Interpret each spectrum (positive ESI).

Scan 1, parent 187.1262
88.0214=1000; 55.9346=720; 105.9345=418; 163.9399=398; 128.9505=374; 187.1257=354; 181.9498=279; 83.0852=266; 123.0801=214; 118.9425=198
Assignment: Ion formula C9H19N2S+; adduct and structure open. This scan alone may not settle the call. Much of the strong signal is not assigned to this ion. RT = 288 s

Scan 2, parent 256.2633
256.2628=1000 <C16H34NO+ precursor>; 88.0756=124 <C4H10NO+ loss of C12H24>; 57.0699=106 <C4H9+ loss of C12H25NO>; 102.0910=71 <C5H12NO+ loss of C11H22>; 83.0488=67 <C5H7O+ loss of C11H27N>; 74.0597=40 <C3H8NO+ loss of C13H26>; 181.1227=38; 116.1062=32 <C6H14NO+ loss of C10H20>; 83.0853=30 <C6H11+ loss of C10H23NO>; 89.0593=30
Assignment: [M+H]+ of C16H33NO; a weak lead is Palmitamide, CCCCCCCCCCCCCCCC(N)=O or something close to it. Confidence 0.58. RT = 289 s.
Ranked candidates for C16H33NO [M+H]+: Palmitamide, CCCCCCCCCCCCCCCC(N)=O, p=34% | none of these, p=66%

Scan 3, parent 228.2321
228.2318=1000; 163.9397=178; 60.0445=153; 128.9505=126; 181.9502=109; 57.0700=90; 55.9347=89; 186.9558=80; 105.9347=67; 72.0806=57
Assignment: Ion formula C14H30NO+; adduct and structure open. RT = 297 s

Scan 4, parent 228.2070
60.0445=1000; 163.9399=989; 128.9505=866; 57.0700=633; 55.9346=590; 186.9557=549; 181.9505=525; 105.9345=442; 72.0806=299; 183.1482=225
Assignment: Ion formula C12H26N3O+; adduct and structure open. This scan alone may not settle the call. RT = 298 s

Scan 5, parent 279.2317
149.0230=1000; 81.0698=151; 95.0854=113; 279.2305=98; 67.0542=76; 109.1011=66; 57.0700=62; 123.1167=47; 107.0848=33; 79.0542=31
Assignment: Ion formula C18H31O2+; adduct and structure open. Much of the strong signal is not assigned to this ion. RT = 305 s

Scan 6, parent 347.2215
347.2215=1000 <C21H31O4+ precursor>; 121.0645=138 <C8H9O+>; 163.1111=112 <C11H15O+ loss of C10H16O3>; 173.0963=102 <C12H13O+ loss of C9H18O3>; 93.0698=101 <C7H9+>; 105.0700=90 <C8H9+>; 137.0961=80 <C9H13O+>; 149.0963=77 <C10H13O+ loss of C11H18O3>; 97.0648=74 <C6H9O+>; 107.0848=69 <C8H11+>
Assignment: Tentatively Corticosterone, CC12CCC(=O)C=C1CCC1C2C(O)CC2(C)C(C(=O)CO)CCC12 (C21H30O4, [M+H]+). Likely class: Steroids and steroid derivatives. Confidence 0.68. RT = 306 s.
Ranked candidates for C21H30O4 [M+H]+: Corticosterone, CC12CCC(=O)C=C1CCC1C2C(O)CC2(C)C(C(=O)CO)CCC12, p=68% | 21-Deoxycortisol, CC(=O)C1(O)CCC2C3CCC4=CC(=O)CCC4(C)C3C(O)CC21C, p=12% | 2beta,21-Dihydroxypregn-4-ene-3,20-dione, CC12CC(O)C(=O)C=C1CCC1C2CCC2(C)C(C(=O)CO)CCC12, p=4% | none of these, p=16%

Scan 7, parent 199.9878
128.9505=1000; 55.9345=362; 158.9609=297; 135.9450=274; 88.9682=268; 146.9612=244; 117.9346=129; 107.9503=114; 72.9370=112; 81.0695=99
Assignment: Reads as inorganic or metal-containing ion. Confidence 0.80. RT = 307 s

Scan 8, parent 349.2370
349.2362=1000 <C21H33O4+ precursor>; 121.0646=199 <C8H9O+>; 97.0646=196 <C6H9O+>; 123.0801=124 <C8H11O+>; 119.0851=115 <C9H11+>; 295.2063=101; 93.0697=96 <C7H9+>; 107.0854=95 <C8H11+>; 95.0851=92 <C7H11+>; 145.1007=91 <C11H13+>
Assignment: Tentatively 20beta-dihydrocorticosterone, CC12CCC(=O)C=C1CCC1C2C(O)CC2(C)C(C(O)CO)CCC12 (C21H32O4, [M+H]+). Likely class: Steroids and steroid derivatives. Confidence 0.52. RT = 308 s.
Ranked candidates for C21H32O4 [M+H]+: 20beta-dihydrocorticosterone, CC12CCC(=O)C=C1CCC1C2C(O)CC2(C)C(C(O)CO)CCC12, p=52% | CC12CCC3C(CCC4=CC(=O)CC(O)C43C)C1CCC2C(O)CO, p=5% | none of these, p=43%

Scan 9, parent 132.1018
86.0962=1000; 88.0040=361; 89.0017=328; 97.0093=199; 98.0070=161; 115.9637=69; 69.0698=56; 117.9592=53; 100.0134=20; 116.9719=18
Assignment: Likely formula C6H13NO2 ([M+H]+, ion C6H14NO2+). Much of the strong signal is not assigned to this ion. RT = 311 s

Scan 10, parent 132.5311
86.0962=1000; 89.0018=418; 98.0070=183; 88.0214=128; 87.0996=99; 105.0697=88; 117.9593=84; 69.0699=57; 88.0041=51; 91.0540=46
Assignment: Unknown. RT = 313 s

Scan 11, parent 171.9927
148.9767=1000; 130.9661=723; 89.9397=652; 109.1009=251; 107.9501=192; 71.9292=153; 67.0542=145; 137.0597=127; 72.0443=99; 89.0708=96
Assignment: Probably not a sample metabolite as such: iron adduct ion, FeC4H8N2O2+. Confidence 0.95. RT = 314 s

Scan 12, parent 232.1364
215.1095=1000 <C11H19O2S+ loss of NH3>; 232.1360=992 <C11H22NO2S+ precursor>; 128.1431=743 <C8H18N+ loss of C3H4O2S>; 69.0698=474 <C5H9+ loss of C6H13NO2S>; 87.0261=428 <C4H7S+ loss of C7H15NO2>; 109.1009=423 <C8H13+ loss of C3H9NO2S>; 58.9951=383 <C2H3S+ loss of C9H19NO2>; 67.0543=373 <C5H7+ loss of C6H15NO2S>; 186.1308=329 <C10H20NS+ loss of CH2O2>; 86.9897=264 <C3H3OS+ loss of C8H19NO>
Assignment: [M+H]+ of C11H21NO2S, probably 2-heptyl-1,3-thiazolidine-4-carboxylic acid, CCCCCCCC1NC(C(=O)O)CS1. Likely class: Carboxylic acids and derivatives. Confidence 0.70. RT = 317 s.
Ranked candidates for C11H21NO2S [M+H]+: 2-heptyl-1,3-thiazolidine-4-carboxylic acid, CCCCCCCC1NC(C(=O)O)CS1, p=70% | 2-heptan-3-yl-1,3-thiazolidine-4-carboxylic acid, CCCCC(CC)C1NC(C(=O)O)CS1, p=3% | none of these, p=27%

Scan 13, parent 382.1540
182.0491=1000 <C6H8N5S+>; 382.1533=940 <C16H24N5O4S+ precursor>; 250.1115=693 <C11H16N5S+ loss of C5H8O4>; 194.0491=347 <C7H8N5S+ loss of C9H16O4>; 69.0699=79 <C5H9+>; 134.0456=63 <C5H4N5+>; 165.0221=58; 57.0335=40; 85.0283=19; 152.0557=19
Assignment: [M+H]+ of C16H23N5O4S, probably CSc1nc(NCC=C(C)C)c2ncn(C3OC(CO)C(O)C3O)c2n1. Likely class: Purine nucleosides. Confidence 0.78. RT = 328 s.
Ranked candidates for C16H23N5O4S [M+H]+: CSc1nc(NCC=C(C)C)c2ncn(C3OC(CO)C(O)C3O)c2n1, p=78% | none of these, p=22%

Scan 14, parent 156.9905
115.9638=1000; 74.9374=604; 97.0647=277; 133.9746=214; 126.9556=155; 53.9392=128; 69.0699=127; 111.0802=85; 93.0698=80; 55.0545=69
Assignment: Reads as inorganic or metal-containing ion. Confidence 0.80. RT = 329 s

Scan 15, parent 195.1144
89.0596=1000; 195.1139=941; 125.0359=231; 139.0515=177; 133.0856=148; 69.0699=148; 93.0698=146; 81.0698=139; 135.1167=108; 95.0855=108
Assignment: Ion formula C8H20O3P+; adduct and structure open. RT = 335 s

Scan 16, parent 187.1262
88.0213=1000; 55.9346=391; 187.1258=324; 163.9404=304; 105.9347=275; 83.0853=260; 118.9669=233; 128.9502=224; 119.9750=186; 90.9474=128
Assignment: Ion formula C9H19N2S+; adduct and structure open. This scan alone may not settle the call. Much of the strong signal is not assigned to this ion. RT = 341 s

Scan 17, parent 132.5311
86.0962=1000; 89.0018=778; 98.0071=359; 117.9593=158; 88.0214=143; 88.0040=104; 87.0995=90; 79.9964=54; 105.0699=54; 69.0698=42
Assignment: Unassigned. RT = 342 s

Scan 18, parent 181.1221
181.1218=1000 <C11H17O2+ precursor>; 135.1167=429 <C10H15+ loss of CH2O2>; 116.9718=409; 121.1008=318 <C9H13+ loss of C2H4O2>; 107.0853=275 <C8H11+ loss of C3H6O2>; 93.0697=259 <C7H9+ loss of C4H8O2>; 163.1114=186 <C11H15O+ loss of H2O>; 123.0802=158 <C8H11O+ loss of C3H6O>; 67.0543=155 <C5H7+ loss of C6H10O2>; 79.0541=154 <C6H7+ loss of C5H10O2>
Assignment: Likely formula C11H16O2 ([M+H]+, ion C11H17O2+). Confidence 0.72. RT = 344 s

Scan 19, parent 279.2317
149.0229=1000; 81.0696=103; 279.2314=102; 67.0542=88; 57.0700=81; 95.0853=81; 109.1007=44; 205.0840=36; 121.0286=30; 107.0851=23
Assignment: Ion formula C18H31O2+; adduct and structure open. Much of the strong signal is not assigned to this ion. RT = 345 s

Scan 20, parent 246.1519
246.1519=1000 <C12H24NO2S+ precursor>; 229.1253=684 <C12H21O2S+ loss of NH3>; 142.1589=541 <C9H20N+ loss of C3H4O2S>; 81.0698=415 <C6H9+ loss of C6H15NO2S>; 87.0262=276 <C4H7S+ loss of C8H17NO2>; 67.0543=239 <C5H7+ loss of C7H17NO2S>; 200.1466=236 <C11H22NS+ loss of CH2O2>; 69.0699=230 <C5H9+ loss of C7H15NO2S>; 58.9952=181 <C2H3S+ loss of C10H21NO2>; 55.0544=153 <C4H7+ loss of C8H17NO2S>
Assignment: [M+H]+ of C12H23NO2S, probably 2-octyl-1,3-thiazolidine-4-carboxylic acid, CCCCCCCCC1NC(C(=O)O)CS1. Likely class: Carboxylic acids and derivatives. Confidence 0.70. RT = 347 s.
Ranked candidates for C12H23NO2S [M+H]+: 2-octyl-1,3-thiazolidine-4-carboxylic acid, CCCCCCCCC1NC(C(=O)O)CS1, p=70% | none of these, p=30%

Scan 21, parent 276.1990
259.1720=1000 <C14H27O2S+ loss of NH3>; 163.1480=339 <C12H19+ loss of C2H11NO2S>; 181.1587=269 <C12H21O+ loss of C2H9NOS>; 61.0107=255 <C2H5S+>; 83.0853=241 <C6H11+ loss of C8H19NO2S>; 81.0697=162 <C6H9+ loss of C8H21NO2S>; 69.0700=153 <C5H9+>; 107.0854=151 <C8H11+ loss of C6H19NO2S>; 97.1009=147 <C7H13+ loss of C7H17NO2S>; 55.0545=134 <C4H7+>
Assignment: Best ion formula, uncertain: C14H30NO2S+. This scan alone may not settle the call. Confidence 0.74. RT = 350 s.
Ranked candidates for C14H26O2S [M+NH4]+: CCCCCCCCCC1CC(=O)OCCS1 (in silico), p=10% | none of these, p=90%

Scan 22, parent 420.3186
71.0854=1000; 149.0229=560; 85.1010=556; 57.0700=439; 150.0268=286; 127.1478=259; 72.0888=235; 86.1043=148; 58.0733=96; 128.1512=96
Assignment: By mass alone: 127.1478 C9H19+, 85.1010 C6H13+, 71.0854 C5H11+, 57.0700 C4H9+. RT = 351 s

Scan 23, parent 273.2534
228.1952=1000 <C13H26NO2+ loss of C2H7N>; 95.0854=259 <C7H11+ loss of C8H22N2O2>; 175.1472=257; 193.1585=247; 109.1008=147 <C8H13+ loss of C7H20N2O2>; 83.0856=138 <C6H11+ loss of C9H22N2O2>; 67.0541=124 <C5H7+>; 81.0696=116 <C6H9+ loss of C9H24N2O2>; 211.1687=115; 133.1012=85 <C10H13+ loss of C5H20N2O2>
Assignment: Best ion formula, uncertain: C15H33N2O2+. This scan alone may not settle the call. Confidence 0.71. RT = 352 s

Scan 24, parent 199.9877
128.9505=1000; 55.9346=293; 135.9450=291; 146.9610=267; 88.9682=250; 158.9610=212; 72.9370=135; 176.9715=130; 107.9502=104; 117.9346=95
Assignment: Reads as inorganic or metal-containing ion. Confidence 0.80. RT = 359 s

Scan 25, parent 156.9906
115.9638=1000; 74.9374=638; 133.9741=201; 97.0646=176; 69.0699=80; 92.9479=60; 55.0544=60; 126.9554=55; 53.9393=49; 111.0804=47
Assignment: Reads as inorganic or metal-containing ion. Confidence 0.80. RT = 361 s

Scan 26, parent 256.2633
256.2627=1000 <C16H34NO+ precursor>; 88.0755=126 <C4H10NO+ loss of C12H24>; 57.0700=126 <C4H9+ loss of C12H25NO>; 69.0698=60 <C5H9+ loss of C11H25NO>; 196.1418=57; 102.0911=55 <C5H12NO+ loss of C11H22>; 71.0853=49 <C5H11+ loss of C11H23NO>; 62.9269=30; 50.9828=25
Assignment: Likely the lipid FA 16:0 amide (C16H33NO, [M+H]+). Confidence 0.83. RT = 362 s

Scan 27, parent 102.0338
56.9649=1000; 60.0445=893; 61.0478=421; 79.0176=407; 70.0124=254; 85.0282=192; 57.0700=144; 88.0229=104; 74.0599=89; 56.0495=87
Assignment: No confident match or formula. RT = 364 s

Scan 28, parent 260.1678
260.1673=1000 <C13H26NO2S+ precursor>; 243.1407=543 <C13H23O2S+ loss of NH3>; 156.1740=392 <C10H22N+ loss of C3H4O2S>; 87.0259=325 <C4H7S+ loss of C9H19NO2>; 81.0696=315 <C6H9+ loss of C7H17NO2S>; 95.0855=233 <C7H11+ loss of C6H15NO2S>; 83.0853=210 <C6H11+ loss of C7H15NO2S>; 58.9951=193 <C2H3S+>; 55.0544=184 <C4H7+>; 214.1617=173 <C12H24NS+ loss of CH2O2>
Assignment: Tentatively 2-nonyl-1,3-thiazolidine-4-carboxylic acid, CCCCCCCCCC1NC(C(=O)O)CS1 (C13H25NO2S, [M+H]+). Likely class: Carboxylic acids and derivatives. Confidence 0.56. RT = 368 s.
Ranked candidates for C13H25NO2S [M+H]+: 2-nonyl-1,3-thiazolidine-4-carboxylic acid, CCCCCCCCCC1NC(C(=O)O)CS1, p=56% | none of these, p=44%

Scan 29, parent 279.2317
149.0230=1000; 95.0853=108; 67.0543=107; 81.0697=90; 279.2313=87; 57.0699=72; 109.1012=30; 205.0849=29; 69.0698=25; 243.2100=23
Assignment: Ion formula C18H31O2+; adduct and structure open. Much of the strong signal is not assigned to this ion. RT = 374 s

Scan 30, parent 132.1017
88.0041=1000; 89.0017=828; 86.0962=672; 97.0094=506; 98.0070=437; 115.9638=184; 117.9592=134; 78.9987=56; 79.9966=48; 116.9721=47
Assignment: Ion formula C6H14NO2+; adduct and structure open. Much of the strong signal is not assigned to this ion. RT = 377 s

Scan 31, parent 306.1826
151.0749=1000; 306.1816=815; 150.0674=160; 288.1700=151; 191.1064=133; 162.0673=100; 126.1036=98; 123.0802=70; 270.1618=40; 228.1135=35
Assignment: By mass alone: 123.0802 C8H11O+. Tentative formulas, best first: C14H29NO4P+, score 0.19. RT = 378 s

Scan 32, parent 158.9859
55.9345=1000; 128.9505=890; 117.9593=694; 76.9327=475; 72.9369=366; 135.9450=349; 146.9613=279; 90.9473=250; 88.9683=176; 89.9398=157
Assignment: Reads as inorganic or metal-containing ion. Confidence 0.80. RT = 379 s

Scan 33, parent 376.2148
376.2144=1000 <C18H34NO5S+ precursor>; 251.2001=784 <C16H27O2+ loss of C2H7NO3S>; 126.0217=363 <C2H8NO3S+>; 95.0853=349 <C7H11+>; 81.0699=304 <C6H9+>; 67.0542=227 <C5H7+>; 358.1869=219; 75.0261=217 <C3H7S+>; 219.1380=192; 109.1011=191 <C8H13+>
Assignment: Best ion formula, uncertain: C18H34NO5S+. Confidence 0.56. RT = 379 s

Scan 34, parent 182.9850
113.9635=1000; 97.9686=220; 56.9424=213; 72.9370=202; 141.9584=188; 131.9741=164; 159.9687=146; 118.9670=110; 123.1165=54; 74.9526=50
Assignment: Reads as inorganic or metal-containing ion. Confidence 0.80. RT = 380 s

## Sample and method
Organism or sample type: Mus musculus
Acquired on: Q Exactive
Dataset: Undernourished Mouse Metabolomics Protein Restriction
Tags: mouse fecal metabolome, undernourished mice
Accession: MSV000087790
